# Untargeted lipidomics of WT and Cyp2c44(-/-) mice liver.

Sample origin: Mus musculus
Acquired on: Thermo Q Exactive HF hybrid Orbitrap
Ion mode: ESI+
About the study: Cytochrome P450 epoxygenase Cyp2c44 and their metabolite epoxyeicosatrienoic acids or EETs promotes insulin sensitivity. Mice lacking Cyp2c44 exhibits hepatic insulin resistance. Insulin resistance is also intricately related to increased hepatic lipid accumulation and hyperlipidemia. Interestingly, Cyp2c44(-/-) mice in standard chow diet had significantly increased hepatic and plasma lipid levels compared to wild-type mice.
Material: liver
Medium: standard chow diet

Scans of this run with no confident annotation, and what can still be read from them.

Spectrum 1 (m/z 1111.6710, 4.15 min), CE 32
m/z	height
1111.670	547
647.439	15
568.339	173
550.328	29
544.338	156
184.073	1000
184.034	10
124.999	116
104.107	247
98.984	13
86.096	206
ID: Low-mass fragments fit 104.107 C5H14NO+, 86.096 C5H12N+. Commonly read as 104.107 (choline), though other structures fit.

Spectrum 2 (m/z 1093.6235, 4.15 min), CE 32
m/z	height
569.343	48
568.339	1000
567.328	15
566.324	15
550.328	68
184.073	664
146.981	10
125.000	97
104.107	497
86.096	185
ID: Low-mass fragments fit 104.107 C5H14NO+, 86.096 C5H12N+. Commonly read as 104.107 (choline), though other structures fit.

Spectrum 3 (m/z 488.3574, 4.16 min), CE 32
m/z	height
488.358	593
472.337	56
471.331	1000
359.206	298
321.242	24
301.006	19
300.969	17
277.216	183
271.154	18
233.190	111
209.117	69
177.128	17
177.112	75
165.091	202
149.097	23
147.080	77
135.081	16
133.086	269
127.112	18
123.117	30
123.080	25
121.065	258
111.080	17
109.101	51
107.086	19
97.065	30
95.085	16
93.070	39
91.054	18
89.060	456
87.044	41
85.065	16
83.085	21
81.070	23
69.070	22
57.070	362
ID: [M+NH4]+ of C26H46O7, probably CC(C)(C)CC(C)(C)c1ccc(OCCOCCOCCOCCOCCOCCO)cc1. Likely class: Benzene and substituted derivatives.
Possible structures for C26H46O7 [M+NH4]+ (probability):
  CC(C)(C)CC(C)(C)c1ccc(OCCOCCOCCOCCOCCOCCO)cc1: 0.77
  not listed: 0.23
Peak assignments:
  57.070 C4H9+
  87.044 C4H7O2+
  109.101 C8H13+
  121.065 C8H9O+
  147.080 C10H11O+
  165.091 C10H13O2+
  209.117 C12H17O3+
  233.190 C16H25O+
  359.206 C18H31O7+
  471.331 C26H47O7+
  488.358 C26H50NO7+ precursor

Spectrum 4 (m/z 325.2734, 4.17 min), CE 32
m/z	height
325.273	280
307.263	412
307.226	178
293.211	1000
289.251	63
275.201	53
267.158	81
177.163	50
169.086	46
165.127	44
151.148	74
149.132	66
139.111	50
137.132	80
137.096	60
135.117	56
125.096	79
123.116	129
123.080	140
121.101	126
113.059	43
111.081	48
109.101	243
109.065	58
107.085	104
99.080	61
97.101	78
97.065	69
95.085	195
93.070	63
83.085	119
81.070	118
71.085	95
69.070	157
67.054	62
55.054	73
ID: Composition C20H37O3+; not identified further. The spectrum may be mixed.
Peak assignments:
  55.054 C4H7+
  67.054 C5H7+
  69.070 C5H9+
  71.085 C5H11+
  81.070 C6H9+
  83.085 C6H11+
  93.070 C7H9+
  95.085 C7H11+
  97.065 C6H9O+
  97.101 C7H13+
  99.080 C6H11O+
  107.085 C8H11+
  109.065 C7H9O+
  109.101 C8H13+
  111.081 C7H11O+
  113.059 C6H9O2+
  125.096 C8H13O+
  135.117 C10H15+
  137.096 C9H13O+
  137.132 C10H17+
  139.111 C9H15O+
  149.132 C11H17+
  151.148 C11H19+
  165.127 C11H17O+
  169.086 C9H13O3+
  177.163 C13H21+
  289.251 C20H33O+
  307.263 C20H35O2+
  325.273 C20H37O3+ precursor

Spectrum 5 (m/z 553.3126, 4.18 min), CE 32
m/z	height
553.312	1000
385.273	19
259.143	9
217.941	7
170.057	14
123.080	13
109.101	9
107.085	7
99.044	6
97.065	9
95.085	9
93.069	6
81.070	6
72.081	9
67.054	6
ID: [M+K]+ of C28H50O8; best candidate, uncertain: CC(C)(C)CC(C)(C)c1ccc(OCCOCCOCCOCCOCCOCCOCCO)cc1. Likely class: Benzene and substituted derivatives. Another ion of the same compound would help confirm this.
Peak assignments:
  67.054 C5H7+
  81.070 C6H9+
  93.069 C7H9+
  95.085 C7H11+
  97.065 C6H9O+
  99.044 C5H7O2+
  107.085 C8H11+
  109.101 C8H13+
  170.057 C8H10O4+•
  553.312 C28H50KO8+ precursor

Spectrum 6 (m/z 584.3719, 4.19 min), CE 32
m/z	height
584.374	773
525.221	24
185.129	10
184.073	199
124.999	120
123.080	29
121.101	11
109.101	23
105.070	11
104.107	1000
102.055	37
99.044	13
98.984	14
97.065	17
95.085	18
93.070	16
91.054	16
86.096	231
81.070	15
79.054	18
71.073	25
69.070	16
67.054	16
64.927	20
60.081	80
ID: Ion formula probably C31H55NO7P+. Likely class: Glycerophospholipids.
Peak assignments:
  60.081 C3H10N+
  86.096 C5H12N+
  104.107 C5H14NO+
  124.999 C2H6O4P+
  184.073 C5H15NO4P+
  584.374 C31H55NO7P+ precursor

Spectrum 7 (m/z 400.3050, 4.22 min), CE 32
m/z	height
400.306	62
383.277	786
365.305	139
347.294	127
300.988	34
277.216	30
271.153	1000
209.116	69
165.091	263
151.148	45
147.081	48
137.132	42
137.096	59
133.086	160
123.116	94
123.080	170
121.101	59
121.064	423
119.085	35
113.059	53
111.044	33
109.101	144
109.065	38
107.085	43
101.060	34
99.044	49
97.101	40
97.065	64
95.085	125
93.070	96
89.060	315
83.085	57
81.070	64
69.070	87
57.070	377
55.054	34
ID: [M+NH4]+ of C22H38O5; best candidate, uncertain: Triton X-45(n=4), CC(C)(C)CC(C)(C)c1ccc(OCCOCCOCCOCCO)cc1. Likely class: Benzene and substituted derivatives.
Possible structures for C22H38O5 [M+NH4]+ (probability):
  Triton X-45(n=4), CC(C)(C)CC(C)(C)c1ccc(OCCOCCOCCOCCO)cc1: 0.65
  CCCCCC(C)(C)c1ccc(OCCOCCOCCOCCO)cc1: 0.03
  not listed: 0.32
Peak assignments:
  57.070 C4H9+
  69.070 C5H9+
  81.070 C6H9+
  83.085 C6H11+
  93.070 C7H9+
  95.085 C7H11+
  97.065 C6H9O+
  97.101 C7H13+
  99.044 C5H7O2+
  107.085 C8H11+
  109.101 C8H13+
  113.059 C6H9O2+
  121.064 C8H9O+
  137.096 C9H13O+
  137.132 C10H17+
  147.081 C10H11O+
  151.148 C11H19+
  165.091 C10H13O2+
  209.116 C12H17O3+
  271.153 C14H23O5+
  383.277 C22H39O5+
  400.306 C22H42NO5+ precursor

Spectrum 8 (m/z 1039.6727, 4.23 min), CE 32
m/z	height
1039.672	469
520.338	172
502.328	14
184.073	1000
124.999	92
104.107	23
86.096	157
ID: Ion formula probably C52H101N2O14P2+. Likely class: Glycerophospholipids.
Peak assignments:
  86.096 C5H12N+
  124.999 C2H6O4P+
  184.073 C5H15NO4P+
  1039.672 C52H101N2O14P2+ precursor

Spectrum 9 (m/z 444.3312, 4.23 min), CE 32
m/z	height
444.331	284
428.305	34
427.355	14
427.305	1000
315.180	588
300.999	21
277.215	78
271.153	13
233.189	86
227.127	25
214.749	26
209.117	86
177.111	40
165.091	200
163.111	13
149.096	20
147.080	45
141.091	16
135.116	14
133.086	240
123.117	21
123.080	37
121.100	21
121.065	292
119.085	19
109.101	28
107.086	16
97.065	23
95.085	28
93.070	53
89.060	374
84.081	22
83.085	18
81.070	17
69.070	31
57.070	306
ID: [M+NH4]+ of C24H42O6, probably CC(C)(C)CC(C)(C)c1ccc(OCCOCCOCCOCCOCCO)cc1. Likely class: Benzene and substituted derivatives.
Possible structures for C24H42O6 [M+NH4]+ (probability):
  CC(C)(C)CC(C)(C)c1ccc(OCCOCCOCCOCCOCCO)cc1: 0.76
  not listed: 0.24
Peak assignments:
  57.070 C4H9+
  93.070 C7H9+
  121.065 C8H9O+
  147.080 C10H11O+
  165.091 C10H13O2+
  209.117 C12H17O3+
  233.189 C16H25O+
  315.180 C16H27O6+
  427.305 C24H43O6+
  444.331 C24H46NO6+ precursor

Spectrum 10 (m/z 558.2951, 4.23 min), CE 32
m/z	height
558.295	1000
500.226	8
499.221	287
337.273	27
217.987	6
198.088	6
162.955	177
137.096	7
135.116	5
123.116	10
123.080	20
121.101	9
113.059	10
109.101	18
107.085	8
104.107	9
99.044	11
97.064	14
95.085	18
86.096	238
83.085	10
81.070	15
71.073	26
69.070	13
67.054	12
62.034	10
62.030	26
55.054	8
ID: C26H50KNO7P+; most likely C26H50NO7P as [M+K]+. No structure assigned.
Peak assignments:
  67.054 C5H7+
  69.070 C5H9+
  81.070 C6H9+
  86.096 C5H12N+
  95.085 C7H11+
  97.064 C6H9O+
  109.101 C8H13+
  162.955 C2H5KO4P+
  337.273 C21H37O3+
  499.221 C23H41KO7P+
  558.295 C26H50KNO7P+ precursor

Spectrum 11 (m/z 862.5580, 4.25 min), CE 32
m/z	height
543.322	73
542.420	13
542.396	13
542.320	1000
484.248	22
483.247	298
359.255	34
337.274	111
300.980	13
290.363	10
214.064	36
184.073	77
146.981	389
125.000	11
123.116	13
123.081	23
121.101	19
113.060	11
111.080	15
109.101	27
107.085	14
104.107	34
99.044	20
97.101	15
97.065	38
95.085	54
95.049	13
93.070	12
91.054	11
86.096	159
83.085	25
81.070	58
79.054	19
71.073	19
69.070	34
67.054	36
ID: Low-mass fragments fit 95.085 C7H11+, 86.096 C5H12N+, 81.070 C6H9+.

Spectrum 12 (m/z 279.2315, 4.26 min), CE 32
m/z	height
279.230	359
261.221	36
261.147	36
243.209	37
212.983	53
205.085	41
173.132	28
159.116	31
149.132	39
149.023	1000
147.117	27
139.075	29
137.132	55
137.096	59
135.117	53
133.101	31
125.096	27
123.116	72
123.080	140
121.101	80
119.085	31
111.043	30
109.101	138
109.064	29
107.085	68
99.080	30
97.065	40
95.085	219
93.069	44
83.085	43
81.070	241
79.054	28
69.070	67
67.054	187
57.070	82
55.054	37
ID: Composition C18H31O2+; not identified further. The spectrum may be mixed.

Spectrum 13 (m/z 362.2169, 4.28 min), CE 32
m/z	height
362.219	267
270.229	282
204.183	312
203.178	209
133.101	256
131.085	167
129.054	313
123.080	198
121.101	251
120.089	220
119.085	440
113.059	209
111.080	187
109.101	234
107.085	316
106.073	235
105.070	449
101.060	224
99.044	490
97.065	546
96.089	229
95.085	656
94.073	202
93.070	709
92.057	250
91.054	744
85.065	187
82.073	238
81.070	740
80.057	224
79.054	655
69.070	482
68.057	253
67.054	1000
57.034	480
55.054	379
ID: C17H32NO7+; most likely C17H28O7 as [M+NH4]+. No structure assigned. A better scan would help confirm this.
Peak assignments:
  55.054 C4H7+
  57.034 C3H5O+
  67.054 C5H7+
  69.070 C5H9+
  79.054 C6H7+
  81.070 C6H9+
  85.065 C5H9O+
  91.054 C7H7+
  93.070 C7H9+
  95.085 C7H11+
  97.065 C6H9O+
  99.044 C5H7O2+
  101.060 C5H9O2+
  105.070 C8H9+
  107.085 C8H11+
  109.101 C8H13+
  111.080 C7H11O+
  113.059 C6H9O2+
  119.085 C9H11+
  129.054 C6H9O3+
  131.085 C10H11+
  133.101 C10H13+
  203.178 C15H23+
  362.219 C17H32NO7+ precursor

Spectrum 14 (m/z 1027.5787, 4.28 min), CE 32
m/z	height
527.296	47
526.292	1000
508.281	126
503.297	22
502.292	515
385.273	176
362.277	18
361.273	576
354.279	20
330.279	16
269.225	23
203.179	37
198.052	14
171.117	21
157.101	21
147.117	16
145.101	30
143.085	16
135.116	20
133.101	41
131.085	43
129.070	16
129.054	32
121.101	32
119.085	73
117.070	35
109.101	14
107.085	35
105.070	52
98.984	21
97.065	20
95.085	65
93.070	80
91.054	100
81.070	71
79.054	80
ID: Low-mass fragments fit 119.085 C9H11+, 105.070 C8H9+, 95.085 C7H11+, 93.070 C7H9+, 91.054 C7H7+, 81.070 C6H9+, 79.054 C6H7+.

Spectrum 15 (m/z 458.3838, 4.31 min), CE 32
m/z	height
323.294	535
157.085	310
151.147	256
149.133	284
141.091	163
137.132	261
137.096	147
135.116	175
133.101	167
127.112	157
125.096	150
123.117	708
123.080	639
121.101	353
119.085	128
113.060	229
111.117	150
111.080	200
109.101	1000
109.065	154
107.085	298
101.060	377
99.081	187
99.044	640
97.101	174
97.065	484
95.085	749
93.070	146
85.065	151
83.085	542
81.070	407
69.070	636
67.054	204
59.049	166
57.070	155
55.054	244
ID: C26H52NO5+; most likely C26H48O5 as [M+NH4]+. No structure assigned. The spectrum may be mixed.
Peak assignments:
  55.054 C4H7+
  57.070 C4H9+
  59.049 C3H7O+
  67.054 C5H7+
  69.070 C5H9+
  81.070 C6H9+
  83.085 C6H11+
  85.065 C5H9O+
  93.070 C7H9+
  95.085 C7H11+
  97.065 C6H9O+
  97.101 C7H13+
  99.044 C5H7O2+
  99.081 C6H11O+
  101.060 C5H9O2+
  107.085 C8H11+
  109.065 C7H9O+
  109.101 C8H13+
  111.080 C7H11O+
  111.117 C8H15+
  113.060 C6H9O2+
  119.085 C9H11+
  125.096 C8H13O+
  127.112 C8H15O+
  133.101 C10H13+
  135.116 C10H15+
  137.096 C9H13O+
  137.132 C10H17+
  141.091 C8H13O2+
  149.133 C11H17+
  151.147 C11H19+
  157.085 C8H13O3+
  323.294 C21H39O2+
